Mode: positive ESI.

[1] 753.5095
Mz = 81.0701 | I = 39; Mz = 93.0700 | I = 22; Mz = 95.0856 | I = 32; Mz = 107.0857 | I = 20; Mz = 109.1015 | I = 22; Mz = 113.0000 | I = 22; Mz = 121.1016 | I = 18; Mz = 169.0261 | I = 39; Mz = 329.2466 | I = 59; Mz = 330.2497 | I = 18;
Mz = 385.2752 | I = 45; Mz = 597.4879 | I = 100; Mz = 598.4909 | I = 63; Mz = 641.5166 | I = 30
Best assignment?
Small ions: 121.1016 C9H13+, 109.1015 C8H13+, 107.0857 C8H11+, 95.0856 C7H11+, 93.0700 C7H9+, 81.0701 C6H9+. Observed at 6.2 min.

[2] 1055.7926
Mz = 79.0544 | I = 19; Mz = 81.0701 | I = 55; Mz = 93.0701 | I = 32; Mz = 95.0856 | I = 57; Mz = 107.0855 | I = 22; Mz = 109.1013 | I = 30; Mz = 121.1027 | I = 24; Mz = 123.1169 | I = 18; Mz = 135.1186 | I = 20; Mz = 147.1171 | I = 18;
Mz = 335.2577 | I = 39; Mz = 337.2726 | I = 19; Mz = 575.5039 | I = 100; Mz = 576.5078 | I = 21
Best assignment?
Small ions: 147.1171 C11H15+, 123.1169 C9H15+, 109.1013 C8H13+, 107.0855 C8H11+, 95.0856 C7H11+, 93.0701 C7H9+, 81.0701 C6H9+, 79.0544 C6H7+. Observed at 6.7 min.

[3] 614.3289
Mz = 79.0551 | I = 4 | assignment = C6H7+; Mz = 81.0701 | I = 14 | assignment = C6H9+; Mz = 83.0858 | I = 7 | assignment = C6H11+; Mz = 93.0701 | I = 7 | assignment = C7H9+; Mz = 95.0855 | I = 14 | assignment = C7H11+; Mz = 105.0714 | I = 5; Mz = 107.0868 | I = 4; Mz = 109.1012 | I = 10 | assignment = C8H13+; Mz = 121.1014 | I = 7 | assignment = C9H13+; Mz = 133.1028 | I = 5;
Mz = 337.2357 | I = 5 | assignment = C20H33O4+; Mz = 337.2736 | I = 100 | assignment = C21H37O3+; Mz = 338.2769 | I = 28
Best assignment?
A weak lead: LPI 18:2, C27H49O12P, [M+NH4]+. Estimated probability 0.58. Observed at 4.9 min.

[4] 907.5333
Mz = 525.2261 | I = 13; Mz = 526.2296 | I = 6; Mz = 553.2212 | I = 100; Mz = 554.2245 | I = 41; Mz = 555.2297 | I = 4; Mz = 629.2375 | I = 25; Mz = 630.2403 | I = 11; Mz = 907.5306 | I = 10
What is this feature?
Best ion formula, uncertain: C55H72N4NaO6+. Estimated probability 0.51. Observed at 5.6 min.
Possible structures for C55H72N4O6 [M+Na]+ (probability): Pheophytin-b, C=Cc1c(C)c2cc3nc(c4c5[nH]c(cc6nc(cc1[nH]2)C(C=O)=C6CC)c(C)c5C(=O)C4C(=O)OC)C(CCC(=O)OCC=C(C)CCCC(C)CCCC(C)CCCC(C)C)C3C (0.13); not listed (0.87)

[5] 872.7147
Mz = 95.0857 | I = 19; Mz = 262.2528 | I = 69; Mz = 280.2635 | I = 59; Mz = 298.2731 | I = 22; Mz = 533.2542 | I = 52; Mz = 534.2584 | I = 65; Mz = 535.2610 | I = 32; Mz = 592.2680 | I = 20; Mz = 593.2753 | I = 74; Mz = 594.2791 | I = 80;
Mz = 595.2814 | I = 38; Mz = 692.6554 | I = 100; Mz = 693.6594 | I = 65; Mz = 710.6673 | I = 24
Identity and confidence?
Small ions: 95.0857 C7H11+. Observed at 5.9 min.

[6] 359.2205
Mz = 111.0442 | I = 11 | assignment = C6H7O2+; Mz = 137.0598 | I = 72 | assignment = C8H9O2+; Mz = 138.0632 | I = 13; Mz = 203.1796 | I = 8 | assignment = C15H23+; Mz = 231.1747 | I = 14 | assignment = C16H23O+; Mz = 249.1850 | I = 14 | assignment = C16H25O2+; Mz = 250.1886 | I = 6; Mz = 277.1796 | I = 100 | assignment = C17H25O3+ loss of C3H7NaO; Mz = 278.1830 | I = 51; Mz = 279.1859 | I = 8;
Mz = 295.1899 | I = 38; Mz = 296.1934 | I = 19; Mz = 309.2056 | I = 7; Mz = 359.2197 | I = 41 | assignment = C20H32NaO4+ (precursor)
Annotation?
Best ion formula, uncertain: C20H32NaO4+. Estimated probability 0.63. Observed at 5.4 min.

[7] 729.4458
Mz = 79.0545 | I = 11 | assignment = C6H7+; Mz = 81.0701 | I = 19 | assignment = C6H9+; Mz = 93.0700 | I = 18 | assignment = C7H9+; Mz = 95.0856 | I = 16 | assignment = C7H11+; Mz = 105.0700 | I = 10 | assignment = C8H9+; Mz = 107.0856 | I = 10 | assignment = C8H11+; Mz = 109.1025 | I = 8; Mz = 121.1012 | I = 12 | assignment = C9H13+; Mz = 134.9818 | I = 100 | assignment = CH5NaO4P+; Mz = 184.0763 | I = 11;
Mz = 595.4741 | I = 10 | assignment = C39H63O4+; Mz = 617.4544 | I = 78; Mz = 618.4573 | I = 43; Mz = 729.4465 | I = 22 | assignment = C40H67NaO8P+ (precursor)
Which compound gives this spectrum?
[M+Na]+ of C40H67O8P; probably CCC=CCC=CCC=CCCCCCCCC(=O)OCC(COP(=O)(O)OC)OC(=O)CCCCCCCC=CCC=CCC=CCC or a near isomer. This ion alone may not settle the call. Estimated probability 0.74. Observed at 5.6 min.

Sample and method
Sample origin: Zea mays
MS platform: Q-Exactive
Preparation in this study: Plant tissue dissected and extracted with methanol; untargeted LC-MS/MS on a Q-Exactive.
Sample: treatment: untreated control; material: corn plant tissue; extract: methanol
Study: Corn-Bacillus Interaction V
Keywords: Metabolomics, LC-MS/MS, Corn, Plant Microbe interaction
